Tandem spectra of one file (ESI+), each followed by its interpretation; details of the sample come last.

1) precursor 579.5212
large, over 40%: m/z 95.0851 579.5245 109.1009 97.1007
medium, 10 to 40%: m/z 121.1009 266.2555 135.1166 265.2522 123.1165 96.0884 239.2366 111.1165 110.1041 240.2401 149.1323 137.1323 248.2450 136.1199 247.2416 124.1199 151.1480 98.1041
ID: Tentative formulas, best first: C39H67N2O+ 0.13. Low-mass fragments fit 135.1166 C10H15+, 121.1009 C9H13+, 109.1009 C8H13+, 97.1007 C7H13+, 95.0851 C7H11+. Retention time: 2942 s.

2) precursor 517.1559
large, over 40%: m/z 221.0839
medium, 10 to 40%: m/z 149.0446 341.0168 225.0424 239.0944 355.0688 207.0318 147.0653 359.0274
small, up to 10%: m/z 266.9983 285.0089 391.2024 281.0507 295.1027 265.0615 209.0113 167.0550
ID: Reads as siloxane background ion. Retention time: 2949 s.

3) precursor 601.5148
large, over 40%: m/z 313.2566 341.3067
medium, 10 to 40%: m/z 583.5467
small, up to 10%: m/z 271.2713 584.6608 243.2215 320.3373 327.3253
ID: Tentative composition C39H69O4+. This scan alone may not settle the call. Much of the strong signal is not assigned to this ion. Retention time: 2953 s.

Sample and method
Source: Homo sapiens
Acquired on: LTQ Orbitrap Velos
This injection: treatment: MERS-CoV delta35 mutant infection; time: 3 hours; method: lipidomics, positive mode; material: Calu-3 2B4 cells
Data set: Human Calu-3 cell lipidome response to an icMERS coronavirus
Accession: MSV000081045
